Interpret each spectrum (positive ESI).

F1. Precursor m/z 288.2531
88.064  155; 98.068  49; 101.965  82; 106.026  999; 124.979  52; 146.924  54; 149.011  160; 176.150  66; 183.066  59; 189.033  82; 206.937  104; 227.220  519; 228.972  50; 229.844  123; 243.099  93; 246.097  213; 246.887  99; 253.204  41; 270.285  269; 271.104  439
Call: Tentative composition C16H34NO3+. A better scan would help confirm this. Some main peaks are unassigned, so the spectrum may be mixed. Observed at 121 s.

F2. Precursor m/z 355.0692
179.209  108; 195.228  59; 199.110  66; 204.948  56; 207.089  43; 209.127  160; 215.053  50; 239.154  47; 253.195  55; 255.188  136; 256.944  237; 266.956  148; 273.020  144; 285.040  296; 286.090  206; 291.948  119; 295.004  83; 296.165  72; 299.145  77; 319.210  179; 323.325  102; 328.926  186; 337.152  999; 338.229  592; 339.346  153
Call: Likely siloxane background ion. A better scan would help confirm this. Observed at 124 s.

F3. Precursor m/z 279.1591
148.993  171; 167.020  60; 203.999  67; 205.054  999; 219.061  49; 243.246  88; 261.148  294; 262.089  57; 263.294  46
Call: Tentative composition C16H23O4+. A better scan would help confirm this. Observed at 131 s.

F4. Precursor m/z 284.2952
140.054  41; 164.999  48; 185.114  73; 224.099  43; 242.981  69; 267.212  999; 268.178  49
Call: Tentative composition C18H38NO+. A better scan would help confirm this. Observed at 134 s.

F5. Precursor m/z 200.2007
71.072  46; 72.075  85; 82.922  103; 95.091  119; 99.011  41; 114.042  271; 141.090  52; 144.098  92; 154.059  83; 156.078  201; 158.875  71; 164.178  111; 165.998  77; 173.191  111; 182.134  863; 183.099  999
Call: Tentative composition C12H26NO+. Some main peaks are unassigned, so the spectrum may be mixed. Observed at 135 s.

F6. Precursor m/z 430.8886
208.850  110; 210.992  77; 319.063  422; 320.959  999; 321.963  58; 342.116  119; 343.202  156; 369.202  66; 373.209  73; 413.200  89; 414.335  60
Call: Likely inorganic or metal-containing ion. A better scan would help confirm this. Observed at 143 s.

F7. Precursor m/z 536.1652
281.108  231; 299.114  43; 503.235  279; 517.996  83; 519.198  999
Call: Likely siloxane background ion. A better scan would help confirm this. Observed at 149 s.

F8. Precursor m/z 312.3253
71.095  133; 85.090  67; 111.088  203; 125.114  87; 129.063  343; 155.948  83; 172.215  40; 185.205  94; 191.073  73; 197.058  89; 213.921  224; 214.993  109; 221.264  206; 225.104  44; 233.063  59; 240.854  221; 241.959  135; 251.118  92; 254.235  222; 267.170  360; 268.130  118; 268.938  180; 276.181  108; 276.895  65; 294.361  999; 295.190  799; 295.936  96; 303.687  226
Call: Tentative composition C20H42NO+. Some main peaks are unassigned, so the spectrum may be mixed. Observed at 153 s.

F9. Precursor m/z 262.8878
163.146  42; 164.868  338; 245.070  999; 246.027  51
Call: Likely inorganic or metal-containing ion. A better scan would help confirm this. Observed at 156 s.

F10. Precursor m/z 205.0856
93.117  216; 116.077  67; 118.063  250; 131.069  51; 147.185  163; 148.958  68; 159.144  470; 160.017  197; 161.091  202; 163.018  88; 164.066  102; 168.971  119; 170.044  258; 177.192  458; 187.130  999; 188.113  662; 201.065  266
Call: Composition C12H13O3+; not identified further. A better scan would help confirm this. Some main peaks are unassigned, so the spectrum may be mixed. Observed at 160 s.

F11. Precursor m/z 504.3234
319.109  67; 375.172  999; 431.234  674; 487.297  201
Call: Tentative composition C29H47NO4P+. Observed at 163 s.
Ranked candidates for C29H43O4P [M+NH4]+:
  CC(C)(C)c1cc2c(c(C(C)(C)C)c1)OP(=O)(O)Oc1c(cc(C(C)(C)C)cc1C(C)(C)C)C2 (0.47)
  other (0.53)
Assigned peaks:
  487.297 C29H44O4P+ (NH3 lost)
  431.234 C25H36O4P+ (C4H11N lost)
  375.172 C21H28O4P+
  319.109 C17H20O4P+

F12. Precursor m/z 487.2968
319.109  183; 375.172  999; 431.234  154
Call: Tentatively CC(C)(C)c1cc2c(c(C(C)(C)C)c1)OP(=O)(O)Oc1c(cc(C(C)(C)C)cc1C(C)(C)C)C2 (C29H43O4P, [M+H]+). Observed at 165 s.
Ranked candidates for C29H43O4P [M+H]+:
  CC(C)(C)c1cc2c(c(C(C)(C)C)c1)OP(=O)(O)Oc1c(cc(C(C)(C)C)cc1C(C)(C)C)C2 (0.54)
  CC(C)(C)c1ccc2c(C(C)(C)C)c1Cc1c(C(C)(C)C)ccc(c1C(C)(C)C)OP(=O)(O)O2 (0.04)
  COP1(=O)Oc2c(cc(C(C)(C)C)cc2C(C)(C)C)-c2cc(C(C)(C)C)cc(C(C)(C)C)c2O1 (0.04)
  CC(C)(C)c1cc2c(c(C(C)(C)C)c1)Cc1c(cc(C(C)(C)C)cc1C(C)(C)C)OP(=O)(O)O2 (0.04)
  other (0.34)
Assigned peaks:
  431.234 C25H36O4P+ (C4H8 lost)
  375.172 C21H28O4P+
  319.109 C17H20O4P+

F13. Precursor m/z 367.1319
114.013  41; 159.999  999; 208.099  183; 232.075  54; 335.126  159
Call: Composition C17H23N2O5S+; not identified further. A better scan would help confirm this. Some main peaks are unassigned, so the spectrum may be mixed. Observed at 167 s.

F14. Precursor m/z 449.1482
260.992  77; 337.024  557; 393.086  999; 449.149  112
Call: Tentative composition C19H31O8P2+. A better scan would help confirm this. Observed at 169 s.
Ranked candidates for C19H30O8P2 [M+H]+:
  CC(C)(C)c1ccc(OP2(=O)OCC3(COP(=O)(O)OC3)CO2)c(C(C)(C)C)c1 (0.32)
  other (0.68)
Assigned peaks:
  449.149 C19H31O8P2+ precursor
  393.086 C15H23O8P2+ (C4H8 lost)
  337.024 C11H15O8P2+
  260.992 C5H11O8P2+

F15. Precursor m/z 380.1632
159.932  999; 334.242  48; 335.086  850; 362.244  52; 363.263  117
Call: Tentative composition C18H26N3O4S+. A better scan would help confirm this. Some main peaks are unassigned, so the spectrum may be mixed. Observed at 171 s.

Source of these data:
Organism: Homo sapiens
MS platform: LTQ Orbitrap Velos
Treatment: mock infection
Material: Calu-3 2B4 cells
Method: lipidomics, positive mode
Time: 18 hours
Study: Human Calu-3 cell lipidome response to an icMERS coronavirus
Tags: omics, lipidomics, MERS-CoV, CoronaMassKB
